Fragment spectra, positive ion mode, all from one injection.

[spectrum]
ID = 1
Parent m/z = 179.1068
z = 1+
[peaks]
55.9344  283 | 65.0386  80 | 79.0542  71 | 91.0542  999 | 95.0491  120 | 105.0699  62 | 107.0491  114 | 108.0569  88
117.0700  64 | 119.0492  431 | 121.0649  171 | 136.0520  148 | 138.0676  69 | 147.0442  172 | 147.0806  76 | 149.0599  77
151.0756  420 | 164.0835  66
Ion C11H15O2+, likely [M+H]+ of C11H14O2; structure open. tR 495 s.
Ranked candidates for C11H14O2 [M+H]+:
- Methyl isoeugenol, CC=Cc1ccc(OC)c(OC)c1, p=0.27
- other, p=0.73

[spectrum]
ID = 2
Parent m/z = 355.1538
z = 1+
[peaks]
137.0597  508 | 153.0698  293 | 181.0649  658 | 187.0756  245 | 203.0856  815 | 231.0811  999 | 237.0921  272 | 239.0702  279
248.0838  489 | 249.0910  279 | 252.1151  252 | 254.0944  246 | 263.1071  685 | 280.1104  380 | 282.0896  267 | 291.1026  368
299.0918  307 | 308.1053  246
Ion C21H23O5+, likely [M+H]+ of C21H22O5; structure open. tR 497 s.
Ranked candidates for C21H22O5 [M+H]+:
- Futoquinol, C=CCC1=CC(OC)(C(C)=Cc2ccc3c(c2)OCO3)C(OC)=CC1=O, p=0.21
- COC(=O)c1cc(C)c(C=Cc2cccc(OC)c2)c(C(=O)OC)c1C, p=0.09
- other, p=0.70

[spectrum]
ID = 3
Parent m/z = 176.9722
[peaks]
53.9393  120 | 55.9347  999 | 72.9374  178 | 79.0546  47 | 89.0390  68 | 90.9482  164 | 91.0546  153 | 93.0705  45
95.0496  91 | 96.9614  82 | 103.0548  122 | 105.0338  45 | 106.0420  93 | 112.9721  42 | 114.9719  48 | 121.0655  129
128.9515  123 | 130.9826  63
Likely inorganic or metal-containing ion. tR 499 s.

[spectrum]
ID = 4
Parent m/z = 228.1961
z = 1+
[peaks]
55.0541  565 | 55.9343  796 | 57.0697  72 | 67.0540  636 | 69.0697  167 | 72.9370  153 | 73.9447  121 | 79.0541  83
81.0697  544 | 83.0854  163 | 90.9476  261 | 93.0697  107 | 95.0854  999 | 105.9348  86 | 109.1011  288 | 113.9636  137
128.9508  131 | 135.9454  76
Tentative composition C13H26NO2+. tR 499 s.

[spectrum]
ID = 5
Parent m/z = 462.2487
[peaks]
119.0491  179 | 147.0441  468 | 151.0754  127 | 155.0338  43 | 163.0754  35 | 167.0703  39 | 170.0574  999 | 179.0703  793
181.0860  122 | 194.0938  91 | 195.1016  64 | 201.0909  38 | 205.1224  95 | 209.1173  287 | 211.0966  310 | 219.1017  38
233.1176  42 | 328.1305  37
Tentative composition C25H36NO7+. tR 501 s.

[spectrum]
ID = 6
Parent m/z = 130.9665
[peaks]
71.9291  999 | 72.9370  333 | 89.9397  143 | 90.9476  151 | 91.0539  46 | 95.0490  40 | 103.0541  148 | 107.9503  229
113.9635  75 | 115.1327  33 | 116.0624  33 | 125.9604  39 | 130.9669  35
Likely inorganic or metal-containing ion. tR 507 s.

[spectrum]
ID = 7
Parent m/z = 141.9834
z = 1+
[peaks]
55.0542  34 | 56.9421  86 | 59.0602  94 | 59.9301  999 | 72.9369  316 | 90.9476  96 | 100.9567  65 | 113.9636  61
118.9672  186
Likely inorganic or metal-containing ion. tR 507 s.

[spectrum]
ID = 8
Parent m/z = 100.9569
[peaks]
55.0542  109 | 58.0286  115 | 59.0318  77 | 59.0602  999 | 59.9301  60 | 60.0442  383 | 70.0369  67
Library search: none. No formula scored well. tR 508 s.

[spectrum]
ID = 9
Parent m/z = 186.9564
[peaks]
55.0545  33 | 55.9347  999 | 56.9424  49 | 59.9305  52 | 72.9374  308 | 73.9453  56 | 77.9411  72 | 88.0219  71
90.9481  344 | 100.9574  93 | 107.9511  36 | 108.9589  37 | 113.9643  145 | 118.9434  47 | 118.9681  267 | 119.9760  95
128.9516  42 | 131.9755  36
Likely inorganic or metal-containing ion. tR 510 s.

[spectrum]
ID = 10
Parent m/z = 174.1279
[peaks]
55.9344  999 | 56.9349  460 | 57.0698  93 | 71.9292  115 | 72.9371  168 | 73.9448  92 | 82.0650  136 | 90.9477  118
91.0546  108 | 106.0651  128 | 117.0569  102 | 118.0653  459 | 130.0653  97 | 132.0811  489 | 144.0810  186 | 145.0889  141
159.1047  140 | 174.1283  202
Ion C12H16N+, likely [M+H]+ of C12H15N; structure open. tR 510 s.
Ranked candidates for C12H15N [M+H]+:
- 2,2,4-Trimethyl-1,2-dihydroquinoline, CC1=CC(C)(C)Nc2ccccc21, p=0.45
- 2,2,3-trimethyl-1H-quinoline, CC1=Cc2ccccc2NC1(C)C, p=0.06
- other, p=0.49

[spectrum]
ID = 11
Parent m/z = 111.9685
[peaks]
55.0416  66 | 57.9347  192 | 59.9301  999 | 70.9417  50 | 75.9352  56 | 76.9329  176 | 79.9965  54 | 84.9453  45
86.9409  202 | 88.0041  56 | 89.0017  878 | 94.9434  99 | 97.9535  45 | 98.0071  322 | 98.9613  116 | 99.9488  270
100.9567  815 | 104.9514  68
Likely inorganic or metal-containing ion. tR 511 s.

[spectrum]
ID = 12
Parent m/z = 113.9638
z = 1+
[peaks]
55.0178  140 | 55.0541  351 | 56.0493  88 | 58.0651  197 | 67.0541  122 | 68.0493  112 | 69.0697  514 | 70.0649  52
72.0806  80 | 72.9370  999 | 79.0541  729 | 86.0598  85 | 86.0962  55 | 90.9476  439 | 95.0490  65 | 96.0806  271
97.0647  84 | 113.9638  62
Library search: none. No formula scored well. tR 511 s.

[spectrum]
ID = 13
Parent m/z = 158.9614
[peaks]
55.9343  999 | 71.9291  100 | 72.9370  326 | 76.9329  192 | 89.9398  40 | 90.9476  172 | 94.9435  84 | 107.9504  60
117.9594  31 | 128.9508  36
Likely inorganic or metal-containing ion. tR 511 s.

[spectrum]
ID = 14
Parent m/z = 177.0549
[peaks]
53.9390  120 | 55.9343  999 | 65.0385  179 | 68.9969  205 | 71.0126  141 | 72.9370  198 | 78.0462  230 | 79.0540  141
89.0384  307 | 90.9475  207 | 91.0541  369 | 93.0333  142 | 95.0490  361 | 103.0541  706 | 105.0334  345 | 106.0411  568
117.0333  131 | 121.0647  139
Ion formula C10H9O3+; adduct and structure open. May be an in-source fragment. tR 512 s.

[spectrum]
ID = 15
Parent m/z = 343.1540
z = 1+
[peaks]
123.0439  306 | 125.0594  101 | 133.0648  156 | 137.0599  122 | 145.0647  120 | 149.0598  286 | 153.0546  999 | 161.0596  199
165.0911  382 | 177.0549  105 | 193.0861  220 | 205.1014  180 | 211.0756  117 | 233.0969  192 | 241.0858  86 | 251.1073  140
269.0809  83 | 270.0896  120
Ion C20H23O5+, likely [M+H]+ of C20H22O5; structure open. tR 513 s.
Ranked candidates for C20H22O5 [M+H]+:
- C=CCC12C=C(OC)C(=O)C(C1=O)C(c1ccc(O)c(OC)c1)C2C, p=0.25
- Kadsurenin K, C=CCC1=CC2(OC)C(=O)C(C1=O)C(c1ccc(O)c(OC)c1)C2C, p=0.10
- C=CCC12C=C(OC)C(=O)C=C1OC(c1ccc(O)c(OC)c1)C2C (in silico), p=0.09
- other, p=0.56

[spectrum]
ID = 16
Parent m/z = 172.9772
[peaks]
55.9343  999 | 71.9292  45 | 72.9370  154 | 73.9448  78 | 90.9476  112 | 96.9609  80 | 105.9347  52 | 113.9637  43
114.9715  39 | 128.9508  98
Likely inorganic or metal-containing ion. tR 515 s.

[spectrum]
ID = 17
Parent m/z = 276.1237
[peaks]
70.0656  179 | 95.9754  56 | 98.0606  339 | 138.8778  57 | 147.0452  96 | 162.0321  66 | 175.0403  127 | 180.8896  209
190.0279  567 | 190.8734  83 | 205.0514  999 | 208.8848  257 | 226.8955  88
Ion formula C15H18NO4+; adduct and structure open. This scan alone may not settle the call. tR 520 s.

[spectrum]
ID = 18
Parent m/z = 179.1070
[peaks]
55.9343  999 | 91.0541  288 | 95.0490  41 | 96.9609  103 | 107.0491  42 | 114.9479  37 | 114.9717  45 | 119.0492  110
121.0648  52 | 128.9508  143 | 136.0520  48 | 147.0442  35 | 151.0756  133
Ion C11H15O2+, likely [M+H]+ of C11H14O2; structure open. Some main peaks are unassigned, so the spectrum may be mixed. tR 520 s.

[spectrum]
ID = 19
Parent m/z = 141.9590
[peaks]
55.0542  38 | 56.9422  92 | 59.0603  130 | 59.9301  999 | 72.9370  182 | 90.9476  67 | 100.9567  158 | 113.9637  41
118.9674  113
Likely inorganic or metal-containing ion. tR 521 s.

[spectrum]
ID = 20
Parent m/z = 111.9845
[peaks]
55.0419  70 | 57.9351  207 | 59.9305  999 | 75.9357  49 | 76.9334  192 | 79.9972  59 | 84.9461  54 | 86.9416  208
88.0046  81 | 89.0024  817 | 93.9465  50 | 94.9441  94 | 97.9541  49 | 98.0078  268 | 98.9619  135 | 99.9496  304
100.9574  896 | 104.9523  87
Likely inorganic or metal-containing ion. tR 523 s.

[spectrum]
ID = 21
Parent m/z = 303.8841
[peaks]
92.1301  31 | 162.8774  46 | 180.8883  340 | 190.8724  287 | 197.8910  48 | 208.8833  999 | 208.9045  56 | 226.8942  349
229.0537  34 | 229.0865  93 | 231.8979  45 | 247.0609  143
Likely inorganic or metal-containing ion. tR 524 s.

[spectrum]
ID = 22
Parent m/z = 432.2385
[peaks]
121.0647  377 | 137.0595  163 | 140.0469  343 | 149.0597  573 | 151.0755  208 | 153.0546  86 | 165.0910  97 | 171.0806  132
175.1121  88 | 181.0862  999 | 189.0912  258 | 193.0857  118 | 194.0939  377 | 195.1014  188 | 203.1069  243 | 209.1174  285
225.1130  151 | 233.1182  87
Ion C24H34NO6+, likely [M+NH4]+ of C24H30O6; structure open. tR 524 s.

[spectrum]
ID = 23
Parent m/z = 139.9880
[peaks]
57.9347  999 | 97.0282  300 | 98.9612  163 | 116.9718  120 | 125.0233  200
Likely inorganic or metal-containing ion. tR 525 s.

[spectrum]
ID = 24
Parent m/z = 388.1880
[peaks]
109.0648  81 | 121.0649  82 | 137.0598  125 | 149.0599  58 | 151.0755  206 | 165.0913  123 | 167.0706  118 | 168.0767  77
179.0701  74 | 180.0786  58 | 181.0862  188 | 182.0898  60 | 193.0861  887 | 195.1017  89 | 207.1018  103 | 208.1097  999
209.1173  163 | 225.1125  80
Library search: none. No formula scored well. Small ions: 165.0913 C10H13O2+, 151.0755 C9H11O2+, 137.0598 C8H9O2+. tR 525 s.

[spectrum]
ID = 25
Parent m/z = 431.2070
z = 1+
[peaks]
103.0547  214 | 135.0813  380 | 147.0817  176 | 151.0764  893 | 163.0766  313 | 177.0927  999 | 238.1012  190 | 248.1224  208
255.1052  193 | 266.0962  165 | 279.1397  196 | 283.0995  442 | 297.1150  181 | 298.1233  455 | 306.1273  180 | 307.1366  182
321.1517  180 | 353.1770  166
Ion formula C24H31O7+; adduct and structure open. This ion alone may not settle the call. tR 528 s.

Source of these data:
Organism or sample type: Piper
Instrument: Orbitrap ID-X
Preparation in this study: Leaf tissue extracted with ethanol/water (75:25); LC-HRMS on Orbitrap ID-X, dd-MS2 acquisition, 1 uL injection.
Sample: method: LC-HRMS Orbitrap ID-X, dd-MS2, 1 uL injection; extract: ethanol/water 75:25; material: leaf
Project: Piper Plants LC-HRMS Screening
